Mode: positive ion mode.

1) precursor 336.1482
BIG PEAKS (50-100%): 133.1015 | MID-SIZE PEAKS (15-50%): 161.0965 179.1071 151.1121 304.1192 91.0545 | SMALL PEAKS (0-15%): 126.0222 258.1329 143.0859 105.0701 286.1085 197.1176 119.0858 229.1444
By mass alone: 151.1121 C10H15O+, 143.0859 C11H11+, 133.1015 C10H13+, 119.0858 C9H11+, 105.0701 C8H9+, 91.0545 C7H7+. Possible markers: 91.0545 (benzyl or tropylium). Formula: undetermined. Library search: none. Observed at 347 s.

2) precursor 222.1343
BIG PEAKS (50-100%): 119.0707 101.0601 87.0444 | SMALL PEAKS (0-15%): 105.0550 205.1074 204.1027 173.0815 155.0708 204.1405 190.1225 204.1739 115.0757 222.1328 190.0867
By mass alone: 119.0707 C5H11O3+, 105.0550 C4H9O3+, 101.0601 C5H9O2+, 87.0444 C4H7O2+. Formula: undetermined. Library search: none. Observed at 269 s.

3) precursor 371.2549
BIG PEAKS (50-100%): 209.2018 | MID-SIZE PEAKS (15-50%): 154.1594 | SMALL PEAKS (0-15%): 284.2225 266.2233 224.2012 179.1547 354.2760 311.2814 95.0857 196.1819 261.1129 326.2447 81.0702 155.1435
By mass alone: 155.1435 C10H19O+, 154.1594 C10H20N+, 95.0857 C7H11+, 81.0702 C6H9+. Formula: undetermined. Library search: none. Observed at 414 s.

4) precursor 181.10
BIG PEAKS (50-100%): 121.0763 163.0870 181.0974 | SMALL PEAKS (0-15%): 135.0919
Formula: undetermined. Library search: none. Observed at 129 s.

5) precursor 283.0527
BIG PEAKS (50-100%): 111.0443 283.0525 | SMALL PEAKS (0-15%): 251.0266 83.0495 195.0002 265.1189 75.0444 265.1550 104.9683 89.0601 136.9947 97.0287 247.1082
By mass alone: 83.0495 C5H7O+. Formula: undetermined. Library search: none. Observed at 40 s.

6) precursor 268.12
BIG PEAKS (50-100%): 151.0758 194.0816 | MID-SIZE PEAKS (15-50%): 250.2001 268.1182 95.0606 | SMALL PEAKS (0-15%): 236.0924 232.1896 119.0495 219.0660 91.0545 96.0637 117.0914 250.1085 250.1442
By mass alone: 117.0914 C6H13O2+, 95.0606 C5H7N2+, 91.0545 C7H7+. Formula: undetermined. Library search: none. Observed at 275 s.

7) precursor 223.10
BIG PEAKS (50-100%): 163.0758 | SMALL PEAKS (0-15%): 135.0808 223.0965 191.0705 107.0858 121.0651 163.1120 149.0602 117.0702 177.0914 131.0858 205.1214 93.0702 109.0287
By mass alone: 117.0702 C9H9+, 107.0858 C8H11+. Formula: undetermined. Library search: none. Observed at 310 s.

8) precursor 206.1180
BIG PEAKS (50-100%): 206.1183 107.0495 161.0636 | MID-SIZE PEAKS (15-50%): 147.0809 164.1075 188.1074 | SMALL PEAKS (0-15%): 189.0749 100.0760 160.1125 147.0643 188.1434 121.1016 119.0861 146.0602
By mass alone: 164.1075 C10H14NO+, 160.1125 C11H14N+, 121.1016 C9H13+, 107.0495 C7H7O+, 100.0760 C5H10NO+. Formula: undetermined. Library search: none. Observed at 148 s.

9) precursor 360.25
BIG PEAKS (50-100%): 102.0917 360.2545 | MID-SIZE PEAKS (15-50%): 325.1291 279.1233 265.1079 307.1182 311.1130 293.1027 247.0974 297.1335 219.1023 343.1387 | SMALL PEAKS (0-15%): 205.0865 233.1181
By mass alone: 102.0917 C5H12NO+. Formula: undetermined. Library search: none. Observed at 305 s.

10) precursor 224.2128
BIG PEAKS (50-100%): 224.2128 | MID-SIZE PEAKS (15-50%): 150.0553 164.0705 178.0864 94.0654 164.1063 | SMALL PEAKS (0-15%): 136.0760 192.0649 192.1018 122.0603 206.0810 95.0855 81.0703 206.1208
By mass alone: 95.0855 C7H11+, 94.0654 C6H8N+, 81.0703 C6H9+. Formula: undetermined. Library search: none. Observed at 347 s.

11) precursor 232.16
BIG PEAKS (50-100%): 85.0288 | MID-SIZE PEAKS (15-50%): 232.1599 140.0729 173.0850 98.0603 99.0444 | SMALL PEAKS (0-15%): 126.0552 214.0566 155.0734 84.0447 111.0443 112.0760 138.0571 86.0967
Formula: undetermined. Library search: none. Observed at 120 s.

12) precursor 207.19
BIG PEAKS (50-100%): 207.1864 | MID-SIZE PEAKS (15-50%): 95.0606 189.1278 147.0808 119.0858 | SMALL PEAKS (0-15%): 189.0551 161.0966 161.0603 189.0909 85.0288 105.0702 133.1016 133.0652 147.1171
Formula: undetermined. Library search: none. Observed at 312 s.

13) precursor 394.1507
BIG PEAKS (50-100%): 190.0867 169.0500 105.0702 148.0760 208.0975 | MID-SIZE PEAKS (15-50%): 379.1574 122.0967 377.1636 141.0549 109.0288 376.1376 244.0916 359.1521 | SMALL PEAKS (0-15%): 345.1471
By mass alone: 169.0500 C8H9O4+, 141.0549 C7H9O3+, 122.0967 C8H12N+, 109.0288 C6H5O2+, 105.0702 C8H9+. Formula: undetermined. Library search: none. Observed at 296 s.

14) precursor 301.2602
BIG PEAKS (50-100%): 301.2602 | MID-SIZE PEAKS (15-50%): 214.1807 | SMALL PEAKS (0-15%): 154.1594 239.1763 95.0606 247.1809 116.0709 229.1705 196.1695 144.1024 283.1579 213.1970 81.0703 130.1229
By mass alone: 154.1594 C10H20N+, 144.1024 C7H14NO2+, 130.1229 C7H16NO+, 116.0709 C5H10NO2+, 95.0606 C5H7N2+, 81.0703 C6H9+. Formula: undetermined. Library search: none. Observed at 263 s.

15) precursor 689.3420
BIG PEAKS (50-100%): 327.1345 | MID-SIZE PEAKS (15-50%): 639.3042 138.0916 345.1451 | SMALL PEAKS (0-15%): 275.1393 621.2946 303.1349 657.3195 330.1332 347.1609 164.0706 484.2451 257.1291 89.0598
By mass alone: 138.0916 C8H12NO+. Formula: undetermined. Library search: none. Observed at 257 s.

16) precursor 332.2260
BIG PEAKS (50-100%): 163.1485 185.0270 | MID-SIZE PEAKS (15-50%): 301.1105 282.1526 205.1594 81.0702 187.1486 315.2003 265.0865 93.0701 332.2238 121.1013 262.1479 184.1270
By mass alone: 121.1013 C9H13+, 93.0701 C7H9+, 81.0702 C6H9+. Formula: undetermined. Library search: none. Observed at 422 s.

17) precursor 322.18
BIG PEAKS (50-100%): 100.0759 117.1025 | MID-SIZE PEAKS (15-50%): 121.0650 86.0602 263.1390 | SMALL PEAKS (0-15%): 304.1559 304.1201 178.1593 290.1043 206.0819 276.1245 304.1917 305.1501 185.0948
By mass alone: 121.0650 C8H9O+, 117.1025 C5H13N2O+, 100.0759 C5H10NO+, 86.0602 C4H8NO+. Formula: undetermined. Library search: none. Observed at 211 s.

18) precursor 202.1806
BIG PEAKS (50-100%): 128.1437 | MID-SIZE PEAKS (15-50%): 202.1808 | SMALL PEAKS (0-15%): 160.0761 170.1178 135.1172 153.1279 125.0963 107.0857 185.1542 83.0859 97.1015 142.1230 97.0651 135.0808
By mass alone: 128.1437 C8H18N+. Formula: undetermined. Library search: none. Observed at 370 s.

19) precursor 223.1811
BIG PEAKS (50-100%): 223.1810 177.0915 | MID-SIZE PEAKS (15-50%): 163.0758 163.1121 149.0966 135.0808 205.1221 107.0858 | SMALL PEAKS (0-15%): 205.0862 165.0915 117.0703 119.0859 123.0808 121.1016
By mass alone: 163.1121 C11H15O+, 149.0966 C10H13O+, 135.0808 C9H11O+, 123.0808 C8H11O+, 121.1016 C9H13+, 119.0859 C9H11+, 107.0858 C8H11+. Formula: undetermined. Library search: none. Observed at 315 s.

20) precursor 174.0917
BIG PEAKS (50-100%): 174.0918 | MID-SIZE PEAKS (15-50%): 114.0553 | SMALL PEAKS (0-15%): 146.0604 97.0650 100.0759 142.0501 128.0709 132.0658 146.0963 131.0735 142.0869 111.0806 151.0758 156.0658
By mass alone: 146.0963 C10H12N+. Formula: undetermined. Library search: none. Observed at 174 s.

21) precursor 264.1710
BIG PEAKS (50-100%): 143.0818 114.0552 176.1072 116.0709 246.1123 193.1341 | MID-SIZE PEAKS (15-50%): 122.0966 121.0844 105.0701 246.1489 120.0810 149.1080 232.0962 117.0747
By mass alone: 149.1080 C9H13N2+, 143.0818 C6H11N2O2+, 122.0966 C8H12N+, 120.0810 C8H10N+, 116.0709 C5H10NO2+, 114.0552 C5H8NO2+, 105.0701 C8H9+. Possible markers: 120.0810 (phenylalanine immonium). Formula: undetermined. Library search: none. Observed at 213 s.

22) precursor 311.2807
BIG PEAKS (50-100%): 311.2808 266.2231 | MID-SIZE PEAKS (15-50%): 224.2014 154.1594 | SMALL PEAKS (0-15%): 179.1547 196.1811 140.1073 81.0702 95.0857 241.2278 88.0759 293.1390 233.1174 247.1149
By mass alone: 154.1594 C10H20N+, 140.1073 C8H14NO+, 95.0857 C7H11+, 81.0702 C6H9+. Formula: undetermined. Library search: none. Observed at 314 s.

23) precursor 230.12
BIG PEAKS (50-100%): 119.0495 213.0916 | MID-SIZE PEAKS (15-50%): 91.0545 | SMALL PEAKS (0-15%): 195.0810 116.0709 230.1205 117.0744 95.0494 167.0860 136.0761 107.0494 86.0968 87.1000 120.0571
By mass alone: 116.0709 C5H10NO2+. Formula: undetermined. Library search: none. Observed at 140 s.

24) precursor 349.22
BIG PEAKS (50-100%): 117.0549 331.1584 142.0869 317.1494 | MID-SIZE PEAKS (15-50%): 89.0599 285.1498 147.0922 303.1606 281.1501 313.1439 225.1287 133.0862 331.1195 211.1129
By mass alone: 147.0922 C9H11N2+, 142.0869 C7H12NO2+, 133.0862 C6H13O3+, 117.0549 C5H9O3+, 89.0599 C4H9O2+. Possible markers: 133.0862 (polyethylene glycol unit), 89.0599 (polyethylene glycol unit). Formula: undetermined. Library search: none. Observed at 323 s.

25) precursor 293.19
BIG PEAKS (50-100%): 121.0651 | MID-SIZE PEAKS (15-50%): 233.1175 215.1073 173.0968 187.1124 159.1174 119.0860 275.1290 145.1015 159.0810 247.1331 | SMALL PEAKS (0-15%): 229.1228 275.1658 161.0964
By mass alone: 159.1174 C12H15+, 145.1015 C11H13+, 121.0651 C8H9O+, 119.0860 C9H11+. Formula: undetermined. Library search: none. Observed at 387 s.

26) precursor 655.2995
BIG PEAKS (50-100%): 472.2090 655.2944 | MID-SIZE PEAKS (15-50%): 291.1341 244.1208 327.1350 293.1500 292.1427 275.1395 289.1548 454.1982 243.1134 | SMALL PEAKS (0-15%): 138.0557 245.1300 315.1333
By mass alone: 138.0557 C7H8NO2+. Formula: undetermined. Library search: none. Observed at 278 s.

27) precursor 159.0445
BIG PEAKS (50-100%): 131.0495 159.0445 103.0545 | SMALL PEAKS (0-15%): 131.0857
By mass alone: 103.0545 C8H7+. Formula: undetermined. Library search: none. Observed at 438 s.

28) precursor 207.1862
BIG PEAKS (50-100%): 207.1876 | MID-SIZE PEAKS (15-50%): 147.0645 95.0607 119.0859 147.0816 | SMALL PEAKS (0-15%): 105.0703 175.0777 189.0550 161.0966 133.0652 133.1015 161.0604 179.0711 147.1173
By mass alone: 147.1173 C11H15+, 133.1015 C10H13+, 119.0859 C9H11+, 105.0703 C8H9+, 95.0607 C5H7N2+. Formula: undetermined. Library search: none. Observed at 301 s.

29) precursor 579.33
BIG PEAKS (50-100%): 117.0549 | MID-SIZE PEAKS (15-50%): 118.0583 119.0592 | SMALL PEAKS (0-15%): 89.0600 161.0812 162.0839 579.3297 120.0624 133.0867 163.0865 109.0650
By mass alone: 117.0549 C5H9O3+, 89.0600 C4H9O2+. Formula: undetermined. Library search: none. Observed at 346 s.

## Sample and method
Source given for the study: environmental samples
Instrument: Q Exactive
Preparation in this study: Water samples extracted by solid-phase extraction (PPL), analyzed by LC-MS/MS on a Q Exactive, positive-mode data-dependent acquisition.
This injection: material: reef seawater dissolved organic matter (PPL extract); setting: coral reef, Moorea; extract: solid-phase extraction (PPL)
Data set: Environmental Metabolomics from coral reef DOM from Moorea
